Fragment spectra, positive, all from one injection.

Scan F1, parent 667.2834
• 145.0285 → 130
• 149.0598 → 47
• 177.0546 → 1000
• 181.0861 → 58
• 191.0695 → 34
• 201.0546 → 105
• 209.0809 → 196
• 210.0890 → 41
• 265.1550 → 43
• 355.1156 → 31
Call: Ion formula probably C35H43N2O11+. Estimated probability 0.75. It comes off at 243 s.
Assigned peaks: 145.0285 = C9H5O2+ | 149.0598 = C9H9O2+ | 177.0546 = C10H9O3+ | 181.0861 = C10H13O3+ | 201.0546 = C12H9O3+ | 209.0809 = C11H13O4+ | 265.1550 = C14H21N2O3+

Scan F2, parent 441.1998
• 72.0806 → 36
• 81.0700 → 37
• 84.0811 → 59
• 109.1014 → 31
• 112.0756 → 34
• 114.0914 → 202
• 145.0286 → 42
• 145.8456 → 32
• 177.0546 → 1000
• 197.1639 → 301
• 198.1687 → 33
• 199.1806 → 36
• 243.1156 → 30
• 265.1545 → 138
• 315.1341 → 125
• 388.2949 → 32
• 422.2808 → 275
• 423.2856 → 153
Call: Tentatively Diferuloyl putrescine, COc1cc(C=CC(=O)NCCCCNC(=O)C=Cc2ccc(O)c(OC)c2)ccc1O or a related isomer (C24H28N2O6, [M+H]+). Estimated probability 0.65. It comes off at 255 s.
Assigned peaks: 84.0811 = C5H10N+ | 114.0914 = C6H12NO+ | 145.0286 = C9H5O2+ | 177.0546 = C10H9O3+ | 197.1639 = C11H21N2O+ | 265.1545 = C14H21N2O3+ | 315.1341 = C17H19N2O4+
Ranked candidates for C24H28N2O6 [M+H]+: 0.19 Diferuloyl putrescine, COc1cc(C=CC(=O)NCCCCNC(=O)C=Cc2ccc(O)c(OC)c2)ccc1O | 0.81 not listed

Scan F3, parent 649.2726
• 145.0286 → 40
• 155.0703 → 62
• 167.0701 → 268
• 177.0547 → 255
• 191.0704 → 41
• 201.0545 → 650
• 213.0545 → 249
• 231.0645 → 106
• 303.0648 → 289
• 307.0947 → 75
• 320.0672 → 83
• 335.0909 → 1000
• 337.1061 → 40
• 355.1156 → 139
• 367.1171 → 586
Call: Likely formula C35H40N2O10 ([M+H]+, ion C35H41N2O10+). Estimated probability 0.85. It comes off at 267 s.
Assigned peaks: 145.0286 = C9H5O2+ | 155.0703 = C8H11O3+ | 167.0701 = C9H11O3+ | 177.0547 = C10H9O3+ | 191.0704 = C11H11O3+ | 201.0545 = C12H9O3+ | 213.0545 = C13H9O3+ | 231.0645 = C13H11O4+ | 303.0648 = C19H11O4+ | 335.0909 = C20H15O5+ | 337.1061 = C20H17O5+ | 367.1171 = C21H19O6+
Ranked candidates for C35H40N2O10 [M+H]+: 0.10 COc1cc(C=CC(=O)NCCCCNC(=O)C=Cc2cc(OC)c3c(c2)C(CO)C(c2cc(OC)c(O)c(OC)c2)O3)ccc1O (in silico) | 0.90 not listed

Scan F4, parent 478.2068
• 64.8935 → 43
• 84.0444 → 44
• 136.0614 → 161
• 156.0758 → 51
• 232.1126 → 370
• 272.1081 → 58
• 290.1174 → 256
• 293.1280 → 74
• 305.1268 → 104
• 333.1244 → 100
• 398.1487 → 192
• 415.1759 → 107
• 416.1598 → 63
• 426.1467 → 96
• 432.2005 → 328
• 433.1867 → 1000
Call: Ion formula probably C25H28N5O5+. Estimated probability 0.61. It comes off at 205 s.
Assigned peaks: 84.0444 = C4H6NO+ | 156.0758 = C6H10N3O2+ | 232.1126 = C17H14N+ | 290.1174 = C19H16NO2+ | 293.1280 = C18H17N2O2+ | 305.1268 = C17H15N5O+• | 333.1244 = C20H17N2O3+ | 398.1487 = C24H20N3O3+ | 415.1759 = C24H23N4O3+ | 416.1598 = C24H22N3O4+ | 433.1867 = C24H25N4O4+

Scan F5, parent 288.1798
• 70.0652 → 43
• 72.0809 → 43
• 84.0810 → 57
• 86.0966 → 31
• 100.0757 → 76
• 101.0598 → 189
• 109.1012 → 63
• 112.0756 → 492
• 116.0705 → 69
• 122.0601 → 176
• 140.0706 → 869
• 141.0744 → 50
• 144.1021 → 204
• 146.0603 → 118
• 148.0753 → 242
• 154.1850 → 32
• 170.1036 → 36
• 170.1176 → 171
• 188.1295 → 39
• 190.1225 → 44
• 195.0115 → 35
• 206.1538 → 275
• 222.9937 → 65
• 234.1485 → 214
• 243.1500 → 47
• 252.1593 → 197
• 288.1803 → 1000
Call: Likely formula C14H25NO5 ([M+H]+, ion C14H26NO5+). Estimated probability 0.85. It comes off at 171 s.
Assigned peaks: 70.0652 = C4H8N+ | 72.0809 = C4H10N+ | 84.0810 = C5H10N+ | 100.0757 = C5H10NO+ | 101.0598 = C5H9O2+ | 109.1012 = C8H13+ | 112.0756 = C6H10NO+ | 116.0705 = C5H10NO2+ | 122.0601 = C7H8NO+ | 140.0706 = C7H10NO2+ | 144.1021 = C7H14NO2+ | 146.0603 = C9H8NO+ | 148.0753 = C9H10NO+ | 170.1176 = C9H16NO2+ | 190.1225 = C12H16NO+ | 206.1538 = C13H20NO+ | 234.1485 = C14H20NO2+ | 252.1593 = C14H22NO3+ | 288.1803 = precursor

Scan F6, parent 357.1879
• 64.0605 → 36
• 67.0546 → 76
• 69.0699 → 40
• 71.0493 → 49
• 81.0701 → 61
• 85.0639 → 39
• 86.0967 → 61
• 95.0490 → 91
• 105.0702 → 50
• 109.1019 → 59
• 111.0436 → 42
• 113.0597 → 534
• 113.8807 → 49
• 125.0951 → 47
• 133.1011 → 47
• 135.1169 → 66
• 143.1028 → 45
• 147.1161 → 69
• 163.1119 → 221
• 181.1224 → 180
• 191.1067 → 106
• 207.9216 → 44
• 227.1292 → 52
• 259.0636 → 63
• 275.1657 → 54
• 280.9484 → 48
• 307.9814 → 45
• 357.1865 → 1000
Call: Low-mass fragments fit 163.1119 C11H15O+, 135.1169 C10H15+, 133.1011 C10H13+, 113.0597 C6H9O2+, 111.0436 C6H7O2+, 105.0702 C8H9+, 95.0490 C6H7O+, 86.0967 C5H12N+, 81.0701 C6H9+, 71.0493 C4H7O+, 69.0699 C5H9+, 67.0546 C5H7+. Formula: undetermined. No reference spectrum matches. It comes off at 261 s.

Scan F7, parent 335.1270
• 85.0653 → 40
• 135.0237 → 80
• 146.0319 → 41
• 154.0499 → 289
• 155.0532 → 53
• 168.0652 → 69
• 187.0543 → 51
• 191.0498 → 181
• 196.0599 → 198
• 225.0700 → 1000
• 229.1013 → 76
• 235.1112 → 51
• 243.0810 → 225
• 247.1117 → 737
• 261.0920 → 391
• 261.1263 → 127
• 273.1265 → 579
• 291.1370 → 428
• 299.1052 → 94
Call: Formula candidates: C21H19O4+ (score 0.60, explains 56%). Assuming C21H19O4+: fragments: 291.1370 C20H19O2+, 273.1265 C20H17O+, 247.1117 C18H15O+, 243.0810 C18H11O+, 235.1112 C17H15O+, 229.1013 C18H13+. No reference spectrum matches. It comes off at 206 s.

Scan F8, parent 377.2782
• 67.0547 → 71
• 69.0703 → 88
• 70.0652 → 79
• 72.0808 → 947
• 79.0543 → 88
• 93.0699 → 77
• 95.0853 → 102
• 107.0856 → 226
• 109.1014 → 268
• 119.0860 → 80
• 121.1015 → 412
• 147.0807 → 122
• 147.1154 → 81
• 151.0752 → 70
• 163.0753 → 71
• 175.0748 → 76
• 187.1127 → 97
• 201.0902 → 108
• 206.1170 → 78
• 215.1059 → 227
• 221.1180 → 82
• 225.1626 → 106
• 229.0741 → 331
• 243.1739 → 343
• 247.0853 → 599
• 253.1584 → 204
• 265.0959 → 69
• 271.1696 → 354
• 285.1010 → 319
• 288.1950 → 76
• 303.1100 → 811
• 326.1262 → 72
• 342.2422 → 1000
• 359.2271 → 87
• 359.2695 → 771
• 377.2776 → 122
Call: Likely formula C22H36N2O3 ([M+H]+, ion C22H37N2O3+). Estimated probability 0.90. It comes off at 279 s.
Assigned peaks: 67.0547 = C5H7+ | 69.0703 = C5H9+ | 70.0652 = C4H8N+ | 72.0808 = C4H10N+ | 79.0543 = C6H7+ | 93.0699 = C7H9+ | 95.0853 = C7H11+ | 107.0856 = C8H11+ | 109.1014 = C8H13+ | 119.0860 = C9H11+ | 121.1015 = C9H13+ | 147.0807 = C10H11O+ | 151.0752 = C9H11O2+ | 163.0753 = C10H11O2+ | 175.0748 = C11H11O2+ | 187.1127 = C13H15O+ | 201.0902 = C13H13O2+ | 206.1170 = C12H16NO2+ | 221.1180 = C13H17O3+ | 243.1739 = C17H23O+ | 288.1950 = C18H26NO2+ | 342.2422 = C22H32NO2+ | 359.2695 = C22H35N2O2+ | 377.2776 = precursor

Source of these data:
Organism: Elephas maximus
Mass spectrometer: Q Exactive
Method: LC-MS/MS, Q Exactive, DDA
Extract: 50% methanol
Material: feces
Dataset: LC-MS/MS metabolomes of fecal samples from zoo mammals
Tags: Feces
